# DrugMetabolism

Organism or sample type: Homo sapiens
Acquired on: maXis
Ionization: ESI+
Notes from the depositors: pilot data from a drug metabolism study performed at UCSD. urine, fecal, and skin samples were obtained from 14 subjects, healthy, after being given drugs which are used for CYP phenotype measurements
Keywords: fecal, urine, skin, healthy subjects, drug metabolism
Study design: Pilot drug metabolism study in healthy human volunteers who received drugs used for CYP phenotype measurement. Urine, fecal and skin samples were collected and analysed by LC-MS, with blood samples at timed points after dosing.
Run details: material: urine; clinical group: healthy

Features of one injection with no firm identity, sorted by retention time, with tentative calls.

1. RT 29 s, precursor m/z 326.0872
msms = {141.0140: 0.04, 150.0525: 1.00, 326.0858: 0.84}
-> The ion is C14H16NO8+. Class: Organooxygen compounds. This scan alone may not settle the call. (p = 0.97)

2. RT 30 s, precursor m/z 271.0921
msms = {122.0211: 0.11, 123.0247: 0.04, 133.0530: 0.11, 139.0474: 1.00, 140.0342: (0.10, "C6H6NO3+"), 140.0530: 0.13}
-> C11H15N2O6+; most likely C11H14N2O6 as [M+H]+. No structure assigned. (p = 0.75).
Possible structures for C11H14N2O6 [M+H]+ (probability): 1 Beta-ribofuranosylpyridin-4-one 3-carboxamide, NC(=O)c1cn(C2OC(CO)C(O)C2O)ccc1=O (12%); not listed (88%)

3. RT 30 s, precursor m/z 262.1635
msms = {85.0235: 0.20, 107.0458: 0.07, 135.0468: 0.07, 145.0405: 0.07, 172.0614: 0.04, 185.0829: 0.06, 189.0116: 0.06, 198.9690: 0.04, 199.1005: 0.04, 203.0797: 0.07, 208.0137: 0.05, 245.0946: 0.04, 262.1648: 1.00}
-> The ion is C12H24NO5+. This scan alone may not settle the call.

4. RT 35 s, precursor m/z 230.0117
msms = {122.0595: (0.07, "C7H8NO+"), 136.0741: 0.07, 141.0509: 0.05, 150.0526: (1.00, "C8H8NO2+ (SO3 lost)"), 151.0645: 0.07, 152.0692: 0.07, 167.0965: 0.11, 171.0632: 0.06, 172.9515: 0.05, 184.1289: 0.06, 189.9218: 0.06, 200.9671: 0.08, 212.0781: 0.08, 213.9219: 0.05, 220.0553: 0.06, 222.0237: 0.07, 230.0108: (0.46, "C8H8NO5S+ (precursor)")}
-> Tentative composition C8H8NO5S+. (p = 0.56)

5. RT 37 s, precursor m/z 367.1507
msms = {130.0600: 0.05, 144.0759: 0.04, 146.0571: 0.04, 156.0808: (0.09, "C11H10N+"), 167.0681: (0.05, "C9H11O3+"), 171.0905: (0.05, "C11H11N2+"), 183.0615: (0.05, "C4H11N2O6+"), 188.0727: 0.06, 200.0661: 0.05, 202.0867: (0.12, "C12H12NO2+"), 205.0971: (0.06, "C11H13N2O2+"), 206.0971: (0.07, "C15H12N+"), 229.0994: 0.14, 230.0812: (0.25, "C13H12NO3+"), 231.0866: 0.05, 247.1091: (0.38, "C13H15N2O3+"), 248.1143: 0.07, 254.0830: 0.07, 258.1205: 0.19, 268.8907: 0.04, 276.1172: 0.08, 331.1234: 0.05, 332.1154: 0.16, 349.1377: (0.07, "C17H21N2O6+ (H2O lost)"), 350.1222: (0.18, "C17H20NO7+ (NH3 lost)"), 351.1230: 0.07, 365.1389: 0.14, 367.1504: (1.00, "C17H23N2O7+ (precursor)")}
-> Tentatively Tryptophan 2-C-mannoside, NC(Cc1c(C2OC(CO)C(O)C(O)C2O)[nH]c2ccccc12)C(=O)O or a related isomer (C17H22N2O7, [M+H]+). (p = 0.65).
Possible structures for C17H22N2O7 [M+H]+ (probability): Tryptophan 2-C-mannoside, NC(Cc1c(C2OC(CO)C(O)C(O)C2O)[nH]c2ccccc12)C(=O)O (39%); O=C(O)C1Cc2c([nH]c3ccccc23)C(C(O)C(O)C(O)C(O)CO)N1 (9%); not listed (52%)

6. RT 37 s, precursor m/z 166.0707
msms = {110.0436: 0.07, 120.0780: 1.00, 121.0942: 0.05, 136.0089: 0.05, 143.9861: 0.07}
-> Tentative formulas, best first: C5H12NO5+, score 0.24.

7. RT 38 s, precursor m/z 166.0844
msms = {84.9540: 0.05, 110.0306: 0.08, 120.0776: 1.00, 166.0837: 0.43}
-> Tentative composition C9H12NO2+. This scan alone may not settle the call.

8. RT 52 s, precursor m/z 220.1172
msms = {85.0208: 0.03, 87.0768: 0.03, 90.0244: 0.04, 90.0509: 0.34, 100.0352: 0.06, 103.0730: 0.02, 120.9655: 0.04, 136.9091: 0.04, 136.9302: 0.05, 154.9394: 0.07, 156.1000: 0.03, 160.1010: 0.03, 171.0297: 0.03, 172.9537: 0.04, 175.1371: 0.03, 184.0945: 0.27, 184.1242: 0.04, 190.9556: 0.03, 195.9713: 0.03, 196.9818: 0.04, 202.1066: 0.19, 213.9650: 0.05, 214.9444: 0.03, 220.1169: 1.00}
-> C9H18NO5+; most likely C9H17NO5 as [M+H]+. No structure assigned.
